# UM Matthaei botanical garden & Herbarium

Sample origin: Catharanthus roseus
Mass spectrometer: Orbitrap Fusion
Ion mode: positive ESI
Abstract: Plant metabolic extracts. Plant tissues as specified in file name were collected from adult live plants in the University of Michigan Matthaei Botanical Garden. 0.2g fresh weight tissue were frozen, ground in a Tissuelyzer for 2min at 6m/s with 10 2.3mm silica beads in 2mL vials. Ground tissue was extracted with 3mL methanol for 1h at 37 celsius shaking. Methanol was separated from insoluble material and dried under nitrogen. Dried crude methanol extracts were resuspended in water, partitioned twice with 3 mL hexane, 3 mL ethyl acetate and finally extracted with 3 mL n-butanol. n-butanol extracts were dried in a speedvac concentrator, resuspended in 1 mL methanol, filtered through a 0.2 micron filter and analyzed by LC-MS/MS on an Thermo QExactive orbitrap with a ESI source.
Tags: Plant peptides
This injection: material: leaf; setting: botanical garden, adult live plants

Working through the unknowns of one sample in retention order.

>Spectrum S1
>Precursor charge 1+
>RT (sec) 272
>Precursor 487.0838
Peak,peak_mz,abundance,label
1,185.042,27,C6H10NaO5+
2,324.023,6,C15H9NaO7+•
3,325.031,17,C15H10NaO7+
4,487.084,100,C21H20NaO12+ precursor
Tentatively Hyperoside, O=c1c(OC2OC(CO)C(O)C(O)C2O)c(-c2ccc(O)c(O)c2)oc2cc(O)cc(O)c12 or a related isomer (C21H20O12, [M+Na]+). Likely class: Flavonoids.
Possible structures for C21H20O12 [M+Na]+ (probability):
  Hyperoside, O=c1c(OC2OC(CO)C(O)C(O)C2O)c(-c2ccc(O)c(O)c2)oc2cc(O)cc(O)c12 (0.65)
  Isoquercitroside, O=c1c(OC2OC(C(O)CO)C(O)C2O)c(-c2ccc(O)c(O)c2)oc2cc(O)cc(O)c12 (0.08)
  something else (0.27)

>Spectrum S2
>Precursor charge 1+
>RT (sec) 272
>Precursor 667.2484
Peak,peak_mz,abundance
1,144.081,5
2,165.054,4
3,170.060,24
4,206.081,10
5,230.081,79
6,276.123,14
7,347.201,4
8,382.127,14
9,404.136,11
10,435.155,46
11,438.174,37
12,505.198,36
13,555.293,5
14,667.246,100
Precursor loses C6H10O5 to 505.198. Small ions: 144.081 C10H10N+.

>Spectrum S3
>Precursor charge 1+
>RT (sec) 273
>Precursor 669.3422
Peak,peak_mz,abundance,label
1,130.065,2,C9H8N+
2,177.054,3,C10H9O3+
3,262.147,3,C18H18N2+•
4,347.176,5,C22H23N2O2+
5,405.140,2,C30H17N2+
6,437.171,3,
7,475.185,21,
8,484.205,2,
9,507.212,8,C40H27+
10,516.227,20,C33H30N3O3+
11,548.252,20,
12,548.326,2,C36H42N3O2+
13,637.317,10,C41H41N4O3+
14,669.343,100,C42H45N4O4+ precursor
Ion formula probably C42H45N4O4+.
Possible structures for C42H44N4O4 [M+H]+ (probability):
  CCC12C=CCN3CCC4(C(=C(C(=O)OC)C1)Nc1ccc(C5CC67c8ccccc8NC68C=CC6(C=CCN5C67)CC8C(=O)OC)cc14)C32 (in silico) (0.16)
  something else (0.84)

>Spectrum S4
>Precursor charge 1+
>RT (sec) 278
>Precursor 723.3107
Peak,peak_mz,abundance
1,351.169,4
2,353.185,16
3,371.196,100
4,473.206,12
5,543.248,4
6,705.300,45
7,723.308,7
Precursor loses H2O to 705.300. Candidate ion formulas, none certain: C38H47N2O12+ (score 0.18, explains 100%); C36H48N2NaO12+ (score 0.10, explains 100%).

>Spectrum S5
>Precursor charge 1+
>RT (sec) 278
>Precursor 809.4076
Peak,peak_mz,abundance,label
1,167.069,9,
2,179.057,9,C7H7N4O2+
3,222.112,28,C12H16NO3+
4,306.111,16,
5,308.128,32,C19H18NO3+
6,320.129,13,C20H18NO3+
7,348.123,100,C21H18NO4+
8,366.133,36,
9,494.181,9,C27H28NO8+
10,540.186,11,C26H28N4O9+•
11,557.229,20,C32H33N2O7+
12,746.192,11,
13,749.288,55,
14,809.413,49,C46H57N4O9+ precursor
C46H57N4O9+; most likely C46H56N4O9 as [M+H]+. No structure assigned. A better scan would help confirm this.
Possible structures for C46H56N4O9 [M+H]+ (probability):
  CCC1(O)CN2CCc3c([nH]c4ccccc34)C1C(C=C(C(=O)OC)c1cc3c(cc1OC)N(C)C1C(O)(C(=O)OC)C(OC(C)=O)C4(CC)C=CCN5CCC31C54)C2 (0.10)
  Leurosine, CCC12CN3CCc4c([nH]c5ccccc45)C(C(=O)OC)(c4cc5c(cc4OC)N(C)C4C(O)(C(=O)OC)C(OC(C)=O)C6(CC)C=CCN7CCC54C76)CC(C3)C1O2 (0.05)
  CCC1(O)CN2CCC34C(=Nc5ccccc53)C(C(=O)OC)(c3cc5c(cc3OC)N(C)C3C(O)(C(=O)OC)C(OC(C)=O)C6(CC)C=CCN7CCC53C76)CC(C2)C14 (0.04)
  something else (0.81)

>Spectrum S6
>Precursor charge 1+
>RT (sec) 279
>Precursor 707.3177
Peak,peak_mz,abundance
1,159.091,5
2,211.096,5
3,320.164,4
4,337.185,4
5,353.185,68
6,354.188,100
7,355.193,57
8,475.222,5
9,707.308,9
Candidate ion formulas, none certain: C38H47N2O11+ (score 0.08, explains 95%).

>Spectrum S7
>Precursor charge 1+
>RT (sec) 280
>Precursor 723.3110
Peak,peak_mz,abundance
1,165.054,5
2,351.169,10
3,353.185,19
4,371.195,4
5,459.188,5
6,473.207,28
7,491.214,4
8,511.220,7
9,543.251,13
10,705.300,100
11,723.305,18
Precursor loses H2O to 705.300, C6H12O6 to 543.251. Candidate ion formulas, none certain: C38H47N2O12+ (score 0.25, explains 95%).

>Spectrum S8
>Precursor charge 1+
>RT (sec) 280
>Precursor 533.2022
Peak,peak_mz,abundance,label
1,85.029,13,C4H5O2+
2,107.049,23,C7H7O+
3,165.054,14,C9H9O3+
4,167.070,100,C9H11O3+
5,175.075,46,C11H11O2+
6,177.054,15,C10H9O3+
7,187.075,18,C12H11O2+
8,191.070,15,C11H11O3+
9,193.086,21,C11H13O3+
10,309.111,14,C19H17O4+
11,321.111,21,C20H17O4+
12,341.137,26,C20H21O5+
13,353.139,34,C21H21O5+
14,371.159,41,
Tentatively COc1cc(C2Oc3c(OC)cc(C=CCO)cc3C2COC2OC(CO)C(O)C(O)C2O)cc(OC)c1O or a related isomer (C27H34O12, [M+H-H2O]+). Likely class: 2-arylbenzofuran flavonoids.

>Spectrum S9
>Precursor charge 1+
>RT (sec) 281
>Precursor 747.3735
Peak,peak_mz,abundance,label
1,403.193,3,C27H23N4+
2,469.232,21,C26H33N2O6+
3,715.347,66,C43H47N4O6+
4,747.373,100,C44H51N4O7+ precursor
Ion formula probably C44H51N4O7+.
Possible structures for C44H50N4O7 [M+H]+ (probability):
  CCC12C=CCN3CCC4(C(=C(C(=O)OC)C1)Nc1cc(OC)c(C5C6OC6C6(CC)CC(C(=O)OC)=C7Nc8cc(OC)ccc8C78CCN5C86)cc14)C32 (0.13)
  CCC12C=CC(C34CN5CCC67C(=C(C(=O)OC)CC(CC)(C56)C3O4)Nc3cc(OC)ccc37)N3CCC4(C(=C(C(=O)OC)C1)Nc1cc(OC)ccc14)C32 (0.04)
  COC(=O)C1=C2Nc3ccccc3C23CCN2C(O)C4(CC5CC67CCC(=O)OC6CCN6CCC8(c9cccc(OC)c9N(C4)C58)C67)C4OCCC4(C1)C23 (in silico) (0.03)
  COC(=O)C1=C2Nc3ccc(O)cc3C23CCN2CC4(CC5CC67CC(=O)CC6CCN6CCC8(c9cccc(OC)c9N(C4)C58O)C67)C4OCCC4(C1)C23 (in silico) (0.03)
  something else (0.77)

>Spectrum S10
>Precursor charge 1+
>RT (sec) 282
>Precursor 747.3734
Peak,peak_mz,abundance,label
1,469.233,19,C26H33N2O6+
2,715.347,66,C43H47N4O6+
3,747.374,100,C44H51N4O7+ precursor
Ion formula probably C44H51N4O7+.
Possible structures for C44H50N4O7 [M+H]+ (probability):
  CCC12C=CCN3CCC4(C(=C(C(=O)OC)C1)Nc1cc(OC)c(C5C6OC6C6(CC)CC(C(=O)OC)=C7Nc8cc(OC)ccc8C78CCN5C86)cc14)C32 (0.13)
  CCC12C=CC(C34CN5CCC67C(=C(C(=O)OC)CC(CC)(C56)C3O4)Nc3cc(OC)ccc37)N3CCC4(C(=C(C(=O)OC)C1)Nc1cc(OC)ccc14)C32 (0.04)
  COC(=O)C1=C2Nc3ccccc3C23CCN2C(O)C4(CC5CC67CCC(=O)OC6CCN6CCC8(c9cccc(OC)c9N(C4)C58)C67)C4OCCC4(C1)C23 (in silico) (0.03)
  COC(=O)C1=C2Nc3ccc(O)cc3C23CCN2CC4(CC5CC67CC(=O)CC6CCN6CCC8(c9cccc(OC)c9N(C4)C58O)C67)C4OCCC4(C1)C23 (in silico) (0.03)
  something else (0.77)

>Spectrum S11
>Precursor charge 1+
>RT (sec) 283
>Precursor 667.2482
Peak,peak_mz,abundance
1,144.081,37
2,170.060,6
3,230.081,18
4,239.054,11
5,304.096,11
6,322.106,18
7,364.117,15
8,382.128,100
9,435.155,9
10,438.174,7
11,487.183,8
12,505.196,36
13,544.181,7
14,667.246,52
Precursor loses C6H10O5 to 505.196. Small ions: 144.081 C10H10N+. Candidate ion formulas, none certain: C34H39N2O12+ (score 0.13, explains 97%).

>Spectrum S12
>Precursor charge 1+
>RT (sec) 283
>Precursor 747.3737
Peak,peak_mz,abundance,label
1,469.232,17,C26H33N2O6+
2,715.347,58,C43H47N4O6+
3,747.374,100,C44H51N4O7+ precursor
Ion formula probably C44H51N4O7+.
Possible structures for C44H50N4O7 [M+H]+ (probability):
  CCC12C=CCN3CCC4(C(=C(C(=O)OC)C1)Nc1cc(OC)c(C5C6OC6C6(CC)CC(C(=O)OC)=C7Nc8cc(OC)ccc8C78CCN5C86)cc14)C32 (0.13)
  CCC12C=CC(C34CN5CCC67C(=C(C(=O)OC)CC(CC)(C56)C3O4)Nc3cc(OC)ccc37)N3CCC4(C(=C(C(=O)OC)C1)Nc1cc(OC)ccc14)C32 (0.04)
  COC(=O)C1=C2Nc3ccccc3C23CCN2C(O)C4(CC5CC67CCC(=O)OC6CCN6CCC8(c9cccc(OC)c9N(C4)C58)C67)C4OCCC4(C1)C23 (in silico) (0.03)
  COC(=O)C1=C2Nc3ccc(O)cc3C23CCN2CC4(CC5CC67CC(=O)CC6CCN6CCC8(c9cccc(OC)c9N(C4)C58O)C67)C4OCCC4(C1)C23 (in silico) (0.03)
  something else (0.77)

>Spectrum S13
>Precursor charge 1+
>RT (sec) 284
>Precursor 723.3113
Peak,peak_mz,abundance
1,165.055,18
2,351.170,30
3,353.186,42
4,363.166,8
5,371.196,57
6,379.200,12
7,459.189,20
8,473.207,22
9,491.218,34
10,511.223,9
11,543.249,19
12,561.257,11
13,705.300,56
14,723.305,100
Precursor loses H2O to 705.300, C6H10O5 to 561.257, C6H12O6 to 543.249. Candidate ion formulas, none certain: C38H47N2O12+ (score 0.30, explains 97%).

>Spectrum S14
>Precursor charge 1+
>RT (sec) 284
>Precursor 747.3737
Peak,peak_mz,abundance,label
1,469.232,24,C26H33N2O6+
2,715.347,62,C43H47N4O6+
3,747.373,100,C44H51N4O7+ precursor
Ion formula probably C44H51N4O7+.
Possible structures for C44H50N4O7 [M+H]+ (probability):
  CCC12C=CCN3CCC4(C(=C(C(=O)OC)C1)Nc1cc(OC)c(C5C6OC6C6(CC)CC(C(=O)OC)=C7Nc8cc(OC)ccc8C78CCN5C86)cc14)C32 (0.13)
  CCC12C=CC(C34CN5CCC67C(=C(C(=O)OC)CC(CC)(C56)C3O4)Nc3cc(OC)ccc37)N3CCC4(C(=C(C(=O)OC)C1)Nc1cc(OC)ccc14)C32 (0.04)
  COC(=O)C1=C2Nc3ccccc3C23CCN2C(O)C4(CC5CC67CCC(=O)OC6CCN6CCC8(c9cccc(OC)c9N(C4)C58)C67)C4OCCC4(C1)C23 (in silico) (0.03)
  COC(=O)C1=C2Nc3ccc(O)cc3C23CCN2CC4(CC5CC67CC(=O)CC6CCN6CCC8(c9cccc(OC)c9N(C4)C58O)C67)C4OCCC4(C1)C23 (in silico) (0.03)
  something else (0.77)

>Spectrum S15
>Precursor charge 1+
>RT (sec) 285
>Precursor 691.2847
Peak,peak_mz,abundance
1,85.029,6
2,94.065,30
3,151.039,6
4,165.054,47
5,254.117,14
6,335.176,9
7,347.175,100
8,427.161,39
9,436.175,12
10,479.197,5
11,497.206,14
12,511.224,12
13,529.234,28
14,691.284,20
Precursor loses C6H10O5 to 529.234, C6H12O6 to 511.224. Small ions: 94.065 C6H8N+, 85.029 C4H5O2+.

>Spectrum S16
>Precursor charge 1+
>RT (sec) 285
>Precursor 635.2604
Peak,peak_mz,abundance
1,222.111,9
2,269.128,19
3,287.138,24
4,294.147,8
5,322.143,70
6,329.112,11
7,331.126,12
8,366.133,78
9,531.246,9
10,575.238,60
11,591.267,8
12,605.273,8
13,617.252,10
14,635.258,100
Precursor loses H2O to 617.252. Candidate ion formulas, none certain: C34H39N2O10+ (score 0.55, explains 88%). If right, neutral C34H38N2O10, [M+H]+. Assuming C34H39N2O10+: assigned ions: 617.252 C34H37N2O9+, 575.238 C32H35N2O8+, 366.133 C21H20NO5+, 329.112 C17H17N2O5+, 322.143 C20H20NO3+, 287.138 C16H19N2O3+, 269.128 C16H17N2O2+.

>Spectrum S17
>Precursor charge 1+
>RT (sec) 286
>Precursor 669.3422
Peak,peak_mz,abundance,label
1,120.080,2,C8H10N+
2,139.819,2,
3,177.055,3,C10H9O3+
4,182.783,2,
5,206.118,2,C12H16NO2+
6,243.009,2,
7,335.182,2,
8,347.175,7,C22H23N2O2+
9,385.243,2,
10,484.200,2,C32H26N3O2+
11,516.227,21,C33H30N3O3+
12,548.254,26,C34H34N3O4+
13,637.313,10,
14,669.342,100,C42H45N4O4+ precursor
C42H45N4O4+; most likely C42H44N4O4 as [M+H]+. No structure assigned.
Possible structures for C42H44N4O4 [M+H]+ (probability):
  CCC12C=CCN3CCC4(C(=C(C(=O)OC)C1)Nc1ccc(C5CC67c8ccccc8NC68C=CC6(C=CCN5C67)CC8C(=O)OC)cc14)C32 (in silico) (0.16)
  something else (0.84)

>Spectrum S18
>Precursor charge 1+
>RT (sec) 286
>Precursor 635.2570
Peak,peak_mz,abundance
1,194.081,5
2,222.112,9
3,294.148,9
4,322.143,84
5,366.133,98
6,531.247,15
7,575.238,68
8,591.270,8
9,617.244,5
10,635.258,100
Precursor loses C2H4O2 to 575.238. Candidate ion formulas, none certain: C32H40N2NaO10+ (score 0.57, explains 94%); C34H39N2O10+ (score 0.14, explains 94%); C29H39N4O12+ (score 0.13, explains 96%). If right, neutral C32H40N2O10, [M+Na]+. Assuming C32H40N2NaO10+: main product ions: 591.270 C31H40N2NaO8+, 222.112 C12H16NO3+, 194.081 C10H12NO3+.

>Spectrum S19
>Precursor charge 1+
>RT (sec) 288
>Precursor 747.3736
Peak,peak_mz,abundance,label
1,469.232,26,C26H33N2O6+
2,715.347,61,C43H47N4O6+
3,747.374,100,C44H51N4O7+ precursor
Ion formula probably C44H51N4O7+.
Possible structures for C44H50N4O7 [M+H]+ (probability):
  CCC12C=CCN3CCC4(C(=C(C(=O)OC)C1)Nc1cc(OC)c(C5C6OC6C6(CC)CC(C(=O)OC)=C7Nc8cc(OC)ccc8C78CCN5C86)cc14)C32 (0.13)
  CCC12C=CC(C34CN5CCC67C(=C(C(=O)OC)CC(CC)(C56)C3O4)Nc3cc(OC)ccc37)N3CCC4(C(=C(C(=O)OC)C1)Nc1cc(OC)ccc14)C32 (0.04)
  COC(=O)C1=C2Nc3ccccc3C23CCN2C(O)C4(CC5CC67CCC(=O)OC6CCN6CCC8(c9cccc(OC)c9N(C4)C58)C67)C4OCCC4(C1)C23 (in silico) (0.03)
  COC(=O)C1=C2Nc3ccc(O)cc3C23CCN2CC4(CC5CC67CC(=O)CC6CCN6CCC8(c9cccc(OC)c9N(C4)C58O)C67)C4OCCC4(C1)C23 (in silico) (0.03)
  something else (0.77)

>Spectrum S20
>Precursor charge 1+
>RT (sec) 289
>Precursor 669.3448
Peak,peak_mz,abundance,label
1,82.911,2,
2,136.112,2,C9H14N+
3,177.055,4,C10H9O3+
4,230.080,4,C11H10N4O2+•
5,262.147,2,
6,347.175,6,C22H23N2O2+
7,385.938,2,
8,437.159,2,C26H21N4O3+
9,484.207,2,
10,516.226,17,
11,548.253,31,C34H34N3O4+
12,554.270,2,C38H36NO3+
13,637.314,8,
14,669.344,100,C42H45N4O4+ precursor
C42H45N4O4+; most likely C42H44N4O4 as [M+H]+. No structure assigned.
Possible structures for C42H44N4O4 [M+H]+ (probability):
  CCC12C=CCN3CCC4(C(=C(C(=O)OC)C1)Nc1ccc(C5CC67c8ccccc8NC68C=CC6(C=CCN5C67)CC8C(=O)OC)cc14)C32 (in silico) (0.16)
  something else (0.84)

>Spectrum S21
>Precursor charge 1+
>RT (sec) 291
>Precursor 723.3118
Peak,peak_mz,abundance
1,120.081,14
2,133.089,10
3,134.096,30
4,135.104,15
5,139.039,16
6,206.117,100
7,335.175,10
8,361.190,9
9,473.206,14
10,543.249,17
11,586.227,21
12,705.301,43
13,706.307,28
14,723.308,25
Precursor loses H2O to 705.301, C6H12O6 to 543.249. Small ions: 134.096 C9H12N+, 120.081 C8H10N+. Candidate ion formulas, none certain: C38H47N2O12+ (score 0.32, explains 100%).

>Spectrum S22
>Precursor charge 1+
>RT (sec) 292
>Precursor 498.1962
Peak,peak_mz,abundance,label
1,136.075,8,C8H10NO+
2,151.039,8,C8H7O3+
3,154.086,12,C8H12NO2+
4,165.054,72,C9H9O3+
5,183.065,5,C9H11O4+
6,216.065,5,C12H10NO3+
7,234.076,100,C12H12NO4+
8,258.112,5,C15H16NO3+
9,286.107,23,C16H16NO4+
10,304.117,33,C16H18NO5+
11,318.133,7,C17H20NO5+
C23H32NO11+; most likely C23H31NO11 as [M+H]+. No structure assigned.

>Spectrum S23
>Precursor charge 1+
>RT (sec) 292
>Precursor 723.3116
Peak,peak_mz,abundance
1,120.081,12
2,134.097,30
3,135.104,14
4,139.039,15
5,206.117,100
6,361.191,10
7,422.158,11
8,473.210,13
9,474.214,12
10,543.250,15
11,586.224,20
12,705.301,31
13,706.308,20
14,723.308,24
Precursor loses H2O to 705.301, C6H12O6 to 543.250. Small ions: 134.097 C9H12N+, 120.081 C8H10N+. Candidate ion formulas, none certain: C38H47N2O12+ (score 0.24, explains 94%); C36H48N2NaO12+ (score 0.15, explains 100%).

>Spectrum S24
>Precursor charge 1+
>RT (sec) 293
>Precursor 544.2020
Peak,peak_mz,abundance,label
1,87.044,23,C4H7O2+
2,165.055,78,C9H9O3+
3,182.081,19,C9H12NO3+
4,200.091,78,C9H14NO4+
5,218.080,19,C12H12NO3+
6,236.090,26,
7,262.071,16,C13H12NO5+
8,280.082,37,C13H14NO6+
9,314.102,35,
10,332.113,25,C17H18NO6+
11,346.128,15,C18H20NO6+
12,350.123,52,C17H20NO7+
13,364.139,29,C18H22NO7+
14,382.148,100,C18H24NO8+
C24H34NO13+; most likely C24H33NO13 as [M+H]+. No structure assigned.

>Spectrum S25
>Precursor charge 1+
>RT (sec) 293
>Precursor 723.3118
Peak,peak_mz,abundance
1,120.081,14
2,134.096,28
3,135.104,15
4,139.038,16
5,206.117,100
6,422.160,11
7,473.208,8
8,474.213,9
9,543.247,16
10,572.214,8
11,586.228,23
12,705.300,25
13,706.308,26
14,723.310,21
Precursor loses H2O to 705.300, C6H12O6 to 543.247. Small ions: 134.096 C9H12N+, 120.081 C8H10N+. Candidate ion formulas, none certain: C38H47N2O12+ (score 0.32, explains 100%).

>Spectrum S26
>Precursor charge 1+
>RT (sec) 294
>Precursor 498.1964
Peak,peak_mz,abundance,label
1,152.071,12,C8H10NO2+
2,154.086,69,C8H12NO2+
3,163.075,32,C10H11O2+
4,165.054,77,C9H9O3+
5,167.070,17,C9H11O3+
6,234.076,32,C12H12NO4+
7,258.112,13,C15H16NO3+
8,260.127,23,C15H18NO3+
9,286.106,17,C13H18O7+•
10,304.117,100,C16H18NO5+
11,318.133,24,C17H20NO5+
12,326.661,13,
13,336.143,59,C17H22NO6+
14,498.191,11,
C23H32NO11+; most likely C23H31NO11 as [M+H]+. No structure assigned.

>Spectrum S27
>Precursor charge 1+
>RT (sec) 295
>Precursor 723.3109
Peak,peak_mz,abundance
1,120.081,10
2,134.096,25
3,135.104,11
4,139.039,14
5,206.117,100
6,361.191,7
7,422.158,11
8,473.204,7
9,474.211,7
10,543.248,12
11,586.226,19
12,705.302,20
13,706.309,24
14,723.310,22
Precursor loses H2O to 705.302, C6H12O6 to 543.248. Small ions: 134.096 C9H12N+, 120.081 C8H10N+. Candidate ion formulas, none certain: C38H47N2O12+ (score 0.16, explains 100%).

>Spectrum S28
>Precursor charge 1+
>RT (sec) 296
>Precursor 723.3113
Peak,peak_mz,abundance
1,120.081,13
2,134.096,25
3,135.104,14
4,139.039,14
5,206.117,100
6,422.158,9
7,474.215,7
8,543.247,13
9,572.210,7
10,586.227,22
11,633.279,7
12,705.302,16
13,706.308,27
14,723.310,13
Precursor loses H2O to 705.302, C6H12O6 to 543.247. Small ions: 134.096 C9H12N+, 120.081 C8H10N+. Candidate ion formulas, none certain: C38H47N2O12+ (score 0.25, explains 100%).

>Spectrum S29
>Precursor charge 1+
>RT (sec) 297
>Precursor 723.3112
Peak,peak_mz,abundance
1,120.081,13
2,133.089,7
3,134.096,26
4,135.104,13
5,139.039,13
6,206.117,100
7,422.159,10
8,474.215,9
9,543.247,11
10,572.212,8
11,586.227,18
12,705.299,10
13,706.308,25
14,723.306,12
Precursor loses C6H12O6 to 543.247. Small ions: 134.096 C9H12N+, 120.081 C8H10N+. Candidate ion formulas, none certain: C36H48N2NaO12+ (score 0.11, explains 100%).
